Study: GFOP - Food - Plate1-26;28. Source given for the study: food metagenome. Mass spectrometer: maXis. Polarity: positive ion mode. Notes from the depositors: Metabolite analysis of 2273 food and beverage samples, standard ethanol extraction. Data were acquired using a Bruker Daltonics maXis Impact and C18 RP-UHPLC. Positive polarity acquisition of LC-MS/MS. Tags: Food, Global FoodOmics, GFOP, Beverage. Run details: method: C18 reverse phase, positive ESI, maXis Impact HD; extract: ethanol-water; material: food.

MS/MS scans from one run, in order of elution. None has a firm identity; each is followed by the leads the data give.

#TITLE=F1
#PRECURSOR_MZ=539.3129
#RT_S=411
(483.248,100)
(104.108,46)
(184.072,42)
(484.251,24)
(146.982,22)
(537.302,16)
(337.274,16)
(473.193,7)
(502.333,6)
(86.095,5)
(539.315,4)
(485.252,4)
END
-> Losses from the precursor: C4H8 to 483.248. Low-mass fragments fit 104.108 C5H14NO+. Commonly read as 104.108 (choline), though other structures fit.

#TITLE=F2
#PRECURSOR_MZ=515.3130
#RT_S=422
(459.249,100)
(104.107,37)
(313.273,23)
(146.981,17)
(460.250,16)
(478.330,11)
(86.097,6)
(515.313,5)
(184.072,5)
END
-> Losses from the precursor: C4H8 to 459.249. Low-mass fragments fit 104.107 C5H14NO+, 86.097 C5H12N+. Commonly read as 104.107 (choline), though other structures fit.

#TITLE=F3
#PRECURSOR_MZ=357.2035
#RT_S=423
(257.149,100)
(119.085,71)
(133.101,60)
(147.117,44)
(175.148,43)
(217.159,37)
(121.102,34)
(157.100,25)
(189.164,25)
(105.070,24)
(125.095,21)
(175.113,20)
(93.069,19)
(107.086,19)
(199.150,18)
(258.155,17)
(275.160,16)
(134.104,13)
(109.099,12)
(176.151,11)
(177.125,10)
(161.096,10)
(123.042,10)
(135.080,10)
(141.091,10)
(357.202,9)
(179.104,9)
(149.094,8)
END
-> Ion C20H30NaO4+, likely [M+Na]+ of C20H30O4; structure open.
Structure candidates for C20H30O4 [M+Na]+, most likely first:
- Crispanone, CC=C(C)C(=O)OC1C=C(C)CCC2(O)C(C(C)C)CC(=O)C12C 0.18
- Lapidine, CC=C(C)C(=O)OC1CC(C)=CC(=O)C2(C)CCC(O)(C(C)C)C12 0.09
- not listed 0.73
Peak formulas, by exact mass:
- 93.069 C7H9+
- 105.070 C8H9+
- 107.086 C8H11+
- 119.085 C9H11+
- 123.042 C5H8NaO2+
- 133.101 C10H13+
- 135.080 C9H11O+
- 141.091 C8H13O2+
- 147.117 C11H15+
- 149.094 C8H14NaO+
- 157.100 C12H13+
- 161.096 C11H13O+
- 175.148 C13H19+
- 177.125 C10H18NaO+
- 179.104 C9H16NaO2+
- 189.164 C14H21+
- 217.159 C15H21O+
- 257.149 C15H22NaO2+
- 275.160 C15H24NaO3+ loss of C5H6O
- 357.202 precursor

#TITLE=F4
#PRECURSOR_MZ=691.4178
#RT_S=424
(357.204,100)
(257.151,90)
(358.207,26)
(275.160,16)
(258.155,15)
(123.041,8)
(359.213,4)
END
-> Ion formula probably C40H60NaO8+. Likely class: Prenol lipids.
Peak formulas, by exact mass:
- 123.041 C5H8NaO2+
- 257.151 C15H22NaO2+
- 275.160 C15H24NaO3+

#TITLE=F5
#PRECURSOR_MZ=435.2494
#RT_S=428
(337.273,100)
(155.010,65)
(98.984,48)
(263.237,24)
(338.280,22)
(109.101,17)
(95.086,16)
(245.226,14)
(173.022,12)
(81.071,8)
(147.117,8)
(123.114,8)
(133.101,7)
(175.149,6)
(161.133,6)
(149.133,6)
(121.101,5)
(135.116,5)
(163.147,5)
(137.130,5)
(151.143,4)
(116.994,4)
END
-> A weak lead: LPA 18:2, C21H39O7P, [M+H]+.
Peak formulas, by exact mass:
- 95.086 C7H11+
- 98.984 H4O4P+
- 109.101 C8H13+
- 121.101 C9H13+
- 133.101 C10H13+
- 135.116 C10H15+
- 147.117 C11H15+
- 149.133 C11H17+
- 155.010 C3H8O5P+
- 161.133 C12H17+
- 175.149 C13H19+
- 245.226 C18H29+
- 263.237 C18H31O+
- 337.273 C21H37O3+ loss of H3PO4

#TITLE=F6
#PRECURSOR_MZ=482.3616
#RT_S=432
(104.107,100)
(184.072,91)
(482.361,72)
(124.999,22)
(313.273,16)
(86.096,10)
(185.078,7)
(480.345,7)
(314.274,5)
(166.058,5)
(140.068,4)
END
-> Likely the lipid LPC O-16:0 (C24H52NO6P, [M+H]+).
Peak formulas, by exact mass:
- 86.096 C5H12N+
- 104.107 C5H14NO+
- 124.999 C2H6O4P+
- 184.072 C5H15NO4P+
- 313.273 C19H37O3+
- 482.361 precursor

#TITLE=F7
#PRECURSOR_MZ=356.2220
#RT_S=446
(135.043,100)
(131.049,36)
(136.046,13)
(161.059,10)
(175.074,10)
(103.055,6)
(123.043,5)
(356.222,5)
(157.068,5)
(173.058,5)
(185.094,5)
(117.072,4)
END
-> Ion formula C22H30NO3+; adduct and structure open. Likely class: Benzodioxoles. This scan alone may not settle the call.
Peak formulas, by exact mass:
- 103.055 C8H7+
- 123.043 C7H7O2+
- 131.049 C9H7O+
- 135.043 C8H7O2+
- 161.059 C10H9O2+
- 356.222 precursor

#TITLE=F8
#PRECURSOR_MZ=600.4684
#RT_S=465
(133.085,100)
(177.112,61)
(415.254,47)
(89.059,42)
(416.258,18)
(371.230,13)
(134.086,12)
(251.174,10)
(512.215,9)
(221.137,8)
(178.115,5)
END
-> Likely Polidocanol, CCCCCCCCCCCCOCCOCCOCCOCCOCCOCCOCCOCCOCCO or a close isomer (C30H62O10, [M+NH4]+). Likely class: Organooxygen compounds.
Structure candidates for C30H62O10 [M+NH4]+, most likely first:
- Polidocanol, CCCCCCCCCCCCOCCOCCOCCOCCOCCOCCOCCOCCOCCO 0.73
- not listed 0.27
Peak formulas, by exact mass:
- 89.059 C4H9O2+
- 133.085 C6H13O3+
- 177.112 C8H17O4+
- 221.137 C10H21O5+
- 415.254 C18H39O10+

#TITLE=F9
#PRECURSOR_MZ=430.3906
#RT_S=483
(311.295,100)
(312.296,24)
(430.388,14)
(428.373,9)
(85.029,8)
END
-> Tentatively bis(2-hydroxyethyl)-methyl-(2-octadecanoyloxyethyl)azanium, CCCCCCCCCCCCCCCCCC(=O)OCC[N+](C)(CCO)CCO or a related isomer (C25H52NO4, [M]+).
Structure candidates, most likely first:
- bis(2-hydroxyethyl)-methyl-(2-octadecanoyloxyethyl)azanium, CCCCCCCCCCCCCCCCCC(=O)OCC[N+](C)(CCO)CCO as [M]+ 0.62
- 2-(2-prop-2-enoxyethoxy)ethyl octadecanoate, C=CCOCCOCCOC(=O)CCCCCCCCCCCCCCCCC as [M+NH4]+ 0.04
- 2-[2-[2-(methylamino)ethoxy]ethoxy]ethyl octadecanoate, CCCCCCCCCCCCCCCCCC(=O)OCCOCCOCCNC as [M+H]+ 0.03
- not listed 0.31
Peak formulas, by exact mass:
- 85.029 C4H5O2+
- 311.295 C20H39O2+
- 430.388 precursor

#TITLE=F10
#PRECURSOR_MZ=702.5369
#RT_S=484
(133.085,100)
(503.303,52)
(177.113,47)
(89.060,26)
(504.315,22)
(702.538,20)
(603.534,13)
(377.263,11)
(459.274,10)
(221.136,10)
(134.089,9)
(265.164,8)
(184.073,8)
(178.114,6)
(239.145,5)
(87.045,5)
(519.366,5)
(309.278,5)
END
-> Ion formula probably C35H76NO12+.
Structure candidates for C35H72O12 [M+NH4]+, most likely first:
- CCCCCCCCCCCCCOCCOCCOCCOCCOCCOCCOCCOCCOCCOCCOCCO 0.26
- CCCCCCCCCCCC(C)OCCOCCOCCOCCOCCOCCOCCOCCOCCOCCOCCO (in silico) 0.04
- not listed 0.70
Peak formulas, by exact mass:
- 89.060 C4H9O2+
- 133.085 C6H13O3+
- 177.113 C8H17O4+
- 265.164 C12H25O6+
- 309.278 C20H37O2+
- 503.303 C22H47O12+
- 702.538 precursor

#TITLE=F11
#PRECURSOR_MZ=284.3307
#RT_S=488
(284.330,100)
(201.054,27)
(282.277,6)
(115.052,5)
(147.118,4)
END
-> Ion formula probably C19H42N+.

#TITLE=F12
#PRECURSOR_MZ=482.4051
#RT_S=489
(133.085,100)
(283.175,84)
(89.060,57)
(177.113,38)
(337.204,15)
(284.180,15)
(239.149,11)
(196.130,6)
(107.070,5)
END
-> Ion C25H56NO7+, likely [M+NH4]+ of C25H52O7; structure open.
Structure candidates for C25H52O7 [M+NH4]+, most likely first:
- CCCCCCCCCCCCCOCCOCCOCCOCCOCCOCCO 0.24
- CCCCCCCCCCCC(C)OCCOCCOCCOCCOCCOCCO (in silico) 0.08
- not listed 0.68
Peak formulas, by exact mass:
- 107.070 C4H11O3+
- 239.149 C10H23O6+
- 283.175 C12H27O7+

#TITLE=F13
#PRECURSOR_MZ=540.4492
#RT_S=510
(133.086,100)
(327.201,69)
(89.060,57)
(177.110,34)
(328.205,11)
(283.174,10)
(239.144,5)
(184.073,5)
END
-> Tentatively CCCCCCCCCCCCCCOCCOCCOCCOCCOCCOCCOCCO or a related isomer (C28H58O8, [M+NH4]+). Likely class: Organooxygen compounds.
Structure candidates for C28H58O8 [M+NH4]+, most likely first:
- CCCCCCCCCCCCCCOCCOCCOCCOCCOCCOCCOCCO 0.59
- not listed 0.41
Peak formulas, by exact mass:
- 283.174 C12H27O7+
- 327.201 C14H31O8+

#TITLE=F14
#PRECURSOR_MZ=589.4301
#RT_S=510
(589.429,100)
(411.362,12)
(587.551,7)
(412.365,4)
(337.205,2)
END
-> Ion formula probably C30H62NaO9+. This ion alone may not settle the call.

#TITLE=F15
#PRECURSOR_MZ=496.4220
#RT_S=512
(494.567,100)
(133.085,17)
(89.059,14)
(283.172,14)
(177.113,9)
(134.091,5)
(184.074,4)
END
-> Ion formula probably C26H58NO7+. Some main peaks are unassigned, so the spectrum may be mixed.
